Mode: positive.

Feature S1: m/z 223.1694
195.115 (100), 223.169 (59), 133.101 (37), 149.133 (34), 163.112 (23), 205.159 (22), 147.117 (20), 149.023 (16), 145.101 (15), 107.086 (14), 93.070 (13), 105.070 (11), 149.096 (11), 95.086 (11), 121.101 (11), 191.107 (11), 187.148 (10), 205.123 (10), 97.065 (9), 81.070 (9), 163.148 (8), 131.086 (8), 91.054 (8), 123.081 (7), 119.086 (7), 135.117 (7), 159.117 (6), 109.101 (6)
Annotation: Composition C14H23O2+; not identified further. It comes off at 8.7 min.
Peaks:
223.169: C14H23O2+ precursor
205.159: C14H21O+ (loss of H2O)
187.148: C14H19+ (loss of 2 H2O)
163.148: C12H19+ (loss of C2H4O2)
163.112: C11H15O+ (loss of C3H8O)
159.117: C12H15+ (loss of C2H8O2)
149.133: C11H17+ (loss of C3H6O2)
149.096: C10H13O+ (loss of C4H10O)
147.117: C11H15+ (loss of C3H8O2)
145.101: C11H13+ (loss of C3H10O2)
135.117: C10H15+ (loss of C4H8O2)
133.101: C10H13+ (loss of C4H10O2)
123.081: C8H11O+ (loss of C6H12O)
121.101: C9H13+ (loss of C5H10O2)
119.086: C9H11+ (loss of C5H12O2)
109.101: C8H13+ (loss of C6H10O2)
107.086: C8H11+ (loss of C6H12O2)
105.070: C8H9+ (loss of C6H14O2)
97.065: C6H9O+ (loss of C8H14O)
95.086: C7H11+ (loss of C7H12O2)
93.070: C7H9+ (loss of C7H14O2)
91.054: C7H7+ (loss of C7H16O2)
81.070: C6H9+ (loss of C8H14O2)

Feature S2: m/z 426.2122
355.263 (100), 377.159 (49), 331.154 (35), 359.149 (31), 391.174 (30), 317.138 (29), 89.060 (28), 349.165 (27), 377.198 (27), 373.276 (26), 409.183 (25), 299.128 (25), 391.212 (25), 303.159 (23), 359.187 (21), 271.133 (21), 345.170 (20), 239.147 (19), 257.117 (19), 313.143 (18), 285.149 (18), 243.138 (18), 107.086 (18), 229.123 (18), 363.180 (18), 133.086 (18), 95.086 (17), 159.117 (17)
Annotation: C21H32NO8+; most likely C21H28O8 as [M+NH4]+. No structure assigned. It comes off at 8.5 min.
Peaks:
377.159: C20H25O7+ (loss of CH7NO)
363.180: C20H27O6+ (loss of CH5NO2)
359.149: C20H23O6+ (loss of CH9NO2)
349.165: C19H25O6+ (loss of C2H7NO2)
345.170: C20H25O5+ (loss of CH7NO3)
331.154: C19H23O5+ (loss of C2H9NO3)
317.138: C18H21O5+ (loss of C3H11NO3)
313.143: C19H21O4+ (loss of C2H11NO4)
303.159: C18H23O4+ (loss of C3H9NO4)
299.128: C18H19O4+ (loss of C3H13NO4)
285.149: C18H21O3+ (loss of C3H11NO5)
243.138: C16H19O2+ (loss of C5H13NO6)
229.123: C15H17O2+ (loss of C6H15NO6)
159.117: C12H15+
133.086: C6H13O3+
107.086: C8H11+
95.086: C7H11+
89.060: C4H9O2+

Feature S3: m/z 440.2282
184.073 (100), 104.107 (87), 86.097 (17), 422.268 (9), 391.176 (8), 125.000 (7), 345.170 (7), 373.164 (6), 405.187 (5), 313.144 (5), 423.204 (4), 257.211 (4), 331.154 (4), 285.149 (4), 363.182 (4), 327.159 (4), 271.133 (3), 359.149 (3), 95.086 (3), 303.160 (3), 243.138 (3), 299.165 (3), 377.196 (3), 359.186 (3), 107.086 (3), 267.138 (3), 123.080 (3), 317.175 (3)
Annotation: Tentative formulas, best first: C22H34NO8+ 0.78. If C22H34NO8+: fragments: 391.176 C21H27O7+, 373.164 C21H25O6+, 345.170 C20H25O5+, 331.154 C19H23O5+, 313.144 C19H21O4+, 257.211 C15H29O3+. It comes off at 8.6 min.

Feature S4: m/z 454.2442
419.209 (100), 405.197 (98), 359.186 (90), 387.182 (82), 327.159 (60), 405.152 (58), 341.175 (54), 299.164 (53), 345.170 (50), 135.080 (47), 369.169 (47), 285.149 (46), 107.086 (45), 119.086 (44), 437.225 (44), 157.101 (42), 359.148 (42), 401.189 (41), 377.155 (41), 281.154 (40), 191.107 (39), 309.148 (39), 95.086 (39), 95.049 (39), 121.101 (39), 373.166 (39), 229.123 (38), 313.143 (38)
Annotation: C23H36NO8+; most likely C23H32O8 as [M+NH4]+. No structure assigned. It comes off at 8.7 min.
Peaks:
387.182: C22H27O6+ (loss of CH9NO2)
373.166: C21H25O6+ (loss of C2H11NO2)
369.169: C22H25O5+ (loss of CH11NO3)
359.186: C21H27O5+ (loss of C2H9NO3)
345.170: C20H25O5+ (loss of C3H11NO3)
341.175: C21H25O4+ (loss of C2H11NO4)
327.159: C20H23O4+ (loss of C3H13NO4)
309.148: C20H21O3+ (loss of C3H15NO5)
229.123: C15H17O2+
191.107: C12H15O2+
157.101: C12H13+
135.080: C9H11O+
121.101: C9H13+
119.086: C9H11+
107.086: C8H11+
95.086: C7H11+
95.049: C6H7O+

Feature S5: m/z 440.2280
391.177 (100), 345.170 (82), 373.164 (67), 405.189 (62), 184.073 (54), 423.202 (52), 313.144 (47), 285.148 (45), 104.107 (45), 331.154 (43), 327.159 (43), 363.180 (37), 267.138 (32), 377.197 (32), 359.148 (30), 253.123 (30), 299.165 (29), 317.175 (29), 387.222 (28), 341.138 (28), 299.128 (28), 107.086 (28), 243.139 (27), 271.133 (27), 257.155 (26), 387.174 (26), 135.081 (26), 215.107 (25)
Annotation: Neutral losses: NH3 to 423.202. Tentative formulas, best first: C22H34NO8+ 0.55. If C22H34NO8+: peaks explained: 423.202 C22H31O8+, 377.197 C21H29O6+, 373.164 C21H25O6+, 363.180 C20H27O6+, 345.170 C20H25O5+, 341.138 C20H21O5+, 331.154 C19H23O5+, 327.159 C20H23O4+, 317.175 C19H25O4+, 313.144 C19H21O4+, 299.165 C19H23O3+, 257.155 C17H21O2+, 243.139 C16H19O2+, 215.107 C14H15O2+, 135.081 C9H11O+, 107.086 C8H11+. It comes off at 8.4 min.

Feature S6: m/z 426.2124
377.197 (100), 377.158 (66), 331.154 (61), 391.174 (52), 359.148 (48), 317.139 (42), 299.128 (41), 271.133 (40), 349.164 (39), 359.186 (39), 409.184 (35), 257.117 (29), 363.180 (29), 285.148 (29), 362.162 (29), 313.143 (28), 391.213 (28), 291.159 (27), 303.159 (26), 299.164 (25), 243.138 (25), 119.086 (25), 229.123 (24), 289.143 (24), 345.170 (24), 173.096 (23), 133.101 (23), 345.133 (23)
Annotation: C21H32NO8+; most likely C21H28O8 as [M+NH4]+. No structure assigned. It comes off at 8.3 min.
Peaks:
363.180: C20H27O6+ (loss of CH5NO2)
359.148: C20H23O6+ (loss of CH9NO2)
349.164: C19H25O6+ (loss of C2H7NO2)
345.170: C20H25O5+ (loss of CH7NO3)
345.133: C19H21O6+ (loss of C2H11NO2)
331.154: C19H23O5+ (loss of C2H9NO3)
317.139: C18H21O5+ (loss of C3H11NO3)
313.143: C19H21O4+ (loss of C2H11NO4)
303.159: C18H23O4+ (loss of C3H9NO4)
299.164: C19H23O3+ (loss of C2H9NO5)
299.128: C18H19O4+ (loss of C3H13NO4)
291.159: C17H23O4+ (loss of C4H9NO4)
289.143: C17H21O4+ (loss of C4H11NO4)
285.148: C18H21O3+ (loss of C3H11NO5)
243.138: C16H19O2+ (loss of C5H13NO6)
229.123: C15H17O2+ (loss of C6H15NO6)
173.096: C12H13O+
133.101: C10H13+
119.086: C9H11+

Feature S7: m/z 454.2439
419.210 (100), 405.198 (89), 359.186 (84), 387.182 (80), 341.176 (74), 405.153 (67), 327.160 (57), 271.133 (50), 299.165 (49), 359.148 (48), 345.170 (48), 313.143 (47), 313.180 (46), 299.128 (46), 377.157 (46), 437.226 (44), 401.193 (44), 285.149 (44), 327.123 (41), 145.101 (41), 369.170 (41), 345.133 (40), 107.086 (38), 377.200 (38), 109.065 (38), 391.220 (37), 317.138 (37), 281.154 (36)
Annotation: Composition C23H36NO8+; not identified further. It comes off at 8.3 min.

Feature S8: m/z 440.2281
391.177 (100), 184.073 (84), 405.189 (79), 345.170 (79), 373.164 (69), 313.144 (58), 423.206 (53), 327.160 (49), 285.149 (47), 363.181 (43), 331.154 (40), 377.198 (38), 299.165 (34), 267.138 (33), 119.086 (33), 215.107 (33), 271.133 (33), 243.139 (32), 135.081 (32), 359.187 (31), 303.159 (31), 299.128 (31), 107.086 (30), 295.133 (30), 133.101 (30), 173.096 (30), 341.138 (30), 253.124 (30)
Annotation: Fragments with one fitting formula: 135.081 C9H11O+, 133.101 C10H13+, 119.086 C9H11+, 107.086 C8H11+. It comes off at 8.3 min.

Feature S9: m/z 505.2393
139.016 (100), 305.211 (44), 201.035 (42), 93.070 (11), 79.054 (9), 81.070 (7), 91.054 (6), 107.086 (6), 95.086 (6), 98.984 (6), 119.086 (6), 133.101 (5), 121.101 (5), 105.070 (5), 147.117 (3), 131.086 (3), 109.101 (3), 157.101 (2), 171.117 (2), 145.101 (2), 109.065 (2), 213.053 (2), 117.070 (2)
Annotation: Fragments with one fitting formula: 133.101 C10H13+, 121.101 C9H13+, 119.086 C9H11+, 107.086 C8H11+, 105.070 C8H9+, 95.086 C7H11+, 93.070 C7H9+, 91.054 C7H7+, 81.070 C6H9+, 79.054 C6H7+. It comes off at 8.4 min.

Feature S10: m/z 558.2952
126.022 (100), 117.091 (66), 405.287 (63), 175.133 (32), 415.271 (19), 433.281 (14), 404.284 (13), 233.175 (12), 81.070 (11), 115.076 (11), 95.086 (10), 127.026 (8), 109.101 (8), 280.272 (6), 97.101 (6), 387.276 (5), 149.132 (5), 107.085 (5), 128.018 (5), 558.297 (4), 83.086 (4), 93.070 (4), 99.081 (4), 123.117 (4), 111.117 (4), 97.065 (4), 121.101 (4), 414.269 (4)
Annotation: Tentative composition C24H49N2O8S2+. What was isolated is the M+1 isotope of that ion. It comes off at 8.3 min.

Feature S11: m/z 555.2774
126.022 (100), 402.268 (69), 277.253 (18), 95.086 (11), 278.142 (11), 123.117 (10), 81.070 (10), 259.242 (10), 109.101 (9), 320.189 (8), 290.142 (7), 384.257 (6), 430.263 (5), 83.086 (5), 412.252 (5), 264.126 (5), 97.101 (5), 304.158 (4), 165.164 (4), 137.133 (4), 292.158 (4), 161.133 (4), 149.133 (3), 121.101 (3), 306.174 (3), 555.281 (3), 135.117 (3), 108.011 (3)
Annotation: C24H47N2O8S2+; most likely C24H46N2O8S2 as [M+H]+. No structure assigned. It comes off at 8.3 min.
Peaks:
555.281: C24H47N2O8S2+ precursor
430.263: C22H40NO5S+ (loss of C2H7NO3S)
412.252: C22H38NO4S+ (loss of C2H9NO4S)
402.268: C21H40NO4S+ (loss of C3H7NO4S)
384.257: C21H38NO3S+ (loss of C3H9NO5S)
320.189: C15H30NO4S+
304.158: C14H26NO4S+
290.142: C13H24NO4S+
278.142: C12H24NO4S+
277.253: C19H33O+
264.126: C11H22NO4S+
259.242: C19H31+
165.164: C12H21+
137.133: C10H17+
126.022: C2H8NO3S+
123.117: C9H15+
109.101: C8H13+
97.101: C7H13+
95.086: C7H11+
83.086: C6H11+
81.070: C6H9+

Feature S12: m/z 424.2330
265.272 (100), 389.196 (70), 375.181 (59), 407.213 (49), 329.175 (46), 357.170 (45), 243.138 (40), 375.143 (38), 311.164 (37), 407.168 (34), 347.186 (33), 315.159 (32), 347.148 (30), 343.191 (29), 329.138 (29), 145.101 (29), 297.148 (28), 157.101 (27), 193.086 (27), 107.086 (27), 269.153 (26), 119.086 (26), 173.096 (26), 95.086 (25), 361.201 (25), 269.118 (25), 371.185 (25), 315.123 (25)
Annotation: C22H34NO7+; most likely C22H30O7 as [M+NH4]+. No structure assigned. It comes off at 8.5 min.
Peaks:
389.196: C22H29O6+ (loss of H2O + NH3)
375.181: C21H27O6+ (loss of CH7NO)
371.185: C22H27O5+ (loss of 2 H2O + NH3)
361.201: C21H29O5+ (loss of CH5NO2)
357.170: C21H25O5+ (loss of CH9NO2)
347.186: C20H27O5+ (loss of C2H7NO2)
347.148: C19H23O6+ (loss of C3H11NO)
343.191: C21H27O4+ (loss of CH7NO3)
329.175: C20H25O4+ (loss of C2H9NO3)
329.138: C19H21O5+ (loss of C3H13NO2)
315.159: C19H23O4+ (loss of C3H11NO3)
311.164: C20H23O3+ (loss of C2H11NO4)
297.148: C19H21O3+ (loss of C3H13NO4)
243.138: C16H19O2+ (loss of C6H15NO5)
193.086: C11H13O3+
173.096: C12H13O+
157.101: C12H13+
145.101: C11H13+
119.086: C9H11+
107.086: C8H11+
95.086: C7H11+

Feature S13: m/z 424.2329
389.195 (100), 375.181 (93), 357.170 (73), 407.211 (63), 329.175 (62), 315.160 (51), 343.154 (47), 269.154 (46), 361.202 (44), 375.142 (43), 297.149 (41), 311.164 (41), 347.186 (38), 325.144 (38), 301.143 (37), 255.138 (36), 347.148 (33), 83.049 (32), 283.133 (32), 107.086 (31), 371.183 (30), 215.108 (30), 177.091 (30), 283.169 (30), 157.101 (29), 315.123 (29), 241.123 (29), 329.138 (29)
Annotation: Composition C22H34NO7+; not identified further. It comes off at 8.7 min.
Peaks:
375.181: C21H27O6+ (loss of CH7NO)
361.202: C21H29O5+ (loss of CH5NO2)
357.170: C21H25O5+ (loss of CH9NO2)
347.186: C20H27O5+ (loss of C2H7NO2)
347.148: C19H23O6+ (loss of C3H11NO)
343.154: C20H23O5+ (loss of C2H11NO2)
329.175: C20H25O4+ (loss of C2H9NO3)
329.138: C19H21O5+ (loss of C3H13NO2)
325.144: C20H21O4+ (loss of C2H13NO3)
315.160: C19H23O4+ (loss of C3H11NO3)
311.164: C20H23O3+ (loss of C2H11NO4)
297.149: C19H21O3+ (loss of C3H13NO4)
283.169: C19H23O2+ (loss of C3H11NO5)
215.108: C14H15O2+
177.091: C11H13O2+
157.101: C12H13+
107.086: C8H11+
83.049: C5H7O+

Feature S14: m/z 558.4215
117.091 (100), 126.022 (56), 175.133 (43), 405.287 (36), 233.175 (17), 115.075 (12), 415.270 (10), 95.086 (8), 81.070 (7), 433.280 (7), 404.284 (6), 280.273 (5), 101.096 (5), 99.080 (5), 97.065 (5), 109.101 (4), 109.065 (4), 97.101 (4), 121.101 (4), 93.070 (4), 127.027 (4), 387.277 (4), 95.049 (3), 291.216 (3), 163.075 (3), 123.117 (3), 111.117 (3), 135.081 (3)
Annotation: Tentative composition C27H60NO10+. It comes off at 8.2 min.
Peaks:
233.175: C12H25O4+
175.133: C9H19O3+
117.091: C6H13O2+
115.075: C6H11O2+
109.101: C8H13+
109.065: C7H9O+
101.096: C6H13O+
99.080: C6H11O+
97.065: C6H9O+
95.086: C7H11+
81.070: C6H9+

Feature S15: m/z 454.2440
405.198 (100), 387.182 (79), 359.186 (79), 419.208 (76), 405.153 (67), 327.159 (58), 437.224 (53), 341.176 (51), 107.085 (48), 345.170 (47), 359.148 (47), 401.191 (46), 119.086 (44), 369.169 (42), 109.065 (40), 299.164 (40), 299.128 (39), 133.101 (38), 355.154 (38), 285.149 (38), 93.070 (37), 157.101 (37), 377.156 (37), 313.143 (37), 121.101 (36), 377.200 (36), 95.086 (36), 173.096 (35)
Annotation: C23H36NO8+; most likely C23H32O8 as [M+NH4]+. No structure assigned. It comes off at 8.5 min.
Peaks:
419.208: C23H31O7+ (loss of H2O + NH3)
369.169: C22H25O5+ (loss of CH11NO3)
359.186: C21H27O5+ (loss of C2H9NO3)
355.154: C21H23O5+ (loss of C2H13NO3)
345.170: C20H25O5+ (loss of C3H11NO3)
341.176: C21H25O4+ (loss of C2H11NO4)
327.159: C20H23O4+ (loss of C3H13NO4)
173.096: C12H13O+
157.101: C12H13+
133.101: C10H13+
121.101: C9H13+
119.086: C9H11+
109.065: C7H9O+
107.085: C8H11+
95.086: C7H11+
93.070: C7H9+

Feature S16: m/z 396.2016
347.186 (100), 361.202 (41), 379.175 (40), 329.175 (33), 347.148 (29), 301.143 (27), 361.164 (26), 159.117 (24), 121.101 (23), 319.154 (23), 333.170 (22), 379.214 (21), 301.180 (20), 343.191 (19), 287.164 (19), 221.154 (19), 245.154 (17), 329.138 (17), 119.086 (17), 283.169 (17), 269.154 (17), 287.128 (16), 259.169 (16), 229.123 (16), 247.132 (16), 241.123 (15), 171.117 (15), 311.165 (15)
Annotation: C20H30NO7+; most likely C20H26O7 as [M+NH4]+. No structure assigned. It comes off at 8.5 min.
Peaks:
379.175: C20H27O7+ (loss of NH3)
361.164: C20H25O6+ (loss of H2O + NH3)
347.148: C19H23O6+ (loss of CH7NO)
333.170: C19H25O5+ (loss of CH5NO2)
329.138: C19H21O5+ (loss of CH9NO2)
319.154: C18H23O5+ (loss of C2H7NO2)
301.180: C19H25O3+ (loss of CH5NO4)
301.143: C18H21O4+ (loss of C2H9NO3)
287.164: C18H23O3+ (loss of C2H7NO4)
287.128: C17H19O4+ (loss of C3H11NO3)
283.169: C19H23O2+ (loss of CH7NO5)
269.154: C18H21O2+ (loss of C2H9NO5)
259.169: C17H23O2+ (loss of C3H7NO5)
247.132: C15H19O3+ (loss of C5H11NO4)
245.154: C16H21O2+ (loss of C4H9NO5)
229.123: C15H17O2+ (loss of C5H13NO5)
221.154: C14H21O2+ (loss of C6H9NO5)
171.117: C13H15+
159.117: C12H15+
121.101: C9H13+
119.086: C9H11+

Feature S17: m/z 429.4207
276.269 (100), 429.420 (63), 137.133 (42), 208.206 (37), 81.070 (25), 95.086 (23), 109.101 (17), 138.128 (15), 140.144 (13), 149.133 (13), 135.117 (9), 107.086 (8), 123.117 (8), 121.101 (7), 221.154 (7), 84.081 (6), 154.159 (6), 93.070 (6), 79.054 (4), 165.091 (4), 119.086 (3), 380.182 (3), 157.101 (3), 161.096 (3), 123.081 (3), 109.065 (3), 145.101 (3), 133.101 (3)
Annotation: Tentatively CC(C)=CCNCCCCN(CC=C(C)C)CC1C(C)=CCC2C(C)(C)CCCC12C or a related isomer (C29H52N2, [M+H]+). It comes off at 8.5 min.
Ranked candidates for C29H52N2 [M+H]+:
CC(C)=CCNCCCCN(CC=C(C)C)CC1C(C)=CCC2C(C)(C)CCCC12C 19%
CC(C)=CCCC(C)=CCCC(C)=CCNCCCCNCC=C(C)CCC=C(C)C (in silico) 10%
not listed 71%
Peaks:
429.420: C29H53N2+ precursor
276.269: C19H34N+ (loss of C10H19N)
208.206: C14H26N+
154.159: C10H20N+
149.133: C11H17+
140.144: C9H18N+
138.128: C9H16N+
137.133: C10H17+
135.117: C10H15+
123.117: C9H15+
121.101: C9H13+
109.101: C8H13+
107.086: C8H11+
95.086: C7H11+
93.070: C7H9+
84.081: C5H10N+
81.070: C6H9+

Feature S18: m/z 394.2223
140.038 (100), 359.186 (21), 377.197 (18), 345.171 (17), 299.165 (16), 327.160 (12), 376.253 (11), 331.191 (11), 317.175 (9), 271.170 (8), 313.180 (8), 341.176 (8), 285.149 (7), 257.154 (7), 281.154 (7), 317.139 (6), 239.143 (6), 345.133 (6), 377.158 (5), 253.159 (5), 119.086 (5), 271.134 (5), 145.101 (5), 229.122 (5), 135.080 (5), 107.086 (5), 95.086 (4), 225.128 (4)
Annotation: C21H32NO6+; most likely C21H28O6 as [M+NH4]+. No structure assigned. Some main peaks are unassigned, so the spectrum may be mixed. It comes off at 8.7 min.

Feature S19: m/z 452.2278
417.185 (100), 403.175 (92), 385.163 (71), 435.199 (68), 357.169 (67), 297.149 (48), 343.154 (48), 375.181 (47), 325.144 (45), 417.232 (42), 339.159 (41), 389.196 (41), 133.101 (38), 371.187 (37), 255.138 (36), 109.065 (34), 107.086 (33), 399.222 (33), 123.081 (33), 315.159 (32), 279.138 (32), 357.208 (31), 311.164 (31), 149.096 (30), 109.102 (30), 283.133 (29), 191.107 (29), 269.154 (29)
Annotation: Composition C23H34NO8+; not identified further. It comes off at 8.3 min.
Peaks:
403.175: C22H27O7+ (loss of CH7NO)
389.196: C22H29O6+ (loss of CH5NO2)
375.181: C21H27O6+ (loss of C2H7NO2)
357.169: C21H25O5+ (loss of C2H9NO3)
343.154: C20H23O5+ (loss of C3H11NO3)
339.159: C21H23O4+ (loss of C2H11NO4)
325.144: C20H21O4+ (loss of C3H13NO4)
315.159: C19H23O4+ (loss of C4H11NO4)
311.164: C20H23O3+ (loss of C3H11NO5)
269.154: C18H21O2+ (loss of C5H13NO6)
255.138: C17H19O2+ (loss of C6H15NO6)
191.107: C12H15O2+
149.096: C10H13O+
133.101: C10H13+
123.081: C8H11O+
109.102: C8H13+
109.065: C7H9O+
107.086: C8H11+

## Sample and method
Source given for the study: Ocean Environmental Samples
MS platform: Q Exactive
This injection: method: Q Exactive LC-MS
Title: 220420 PlumesBlooms EnvMetabOrbi
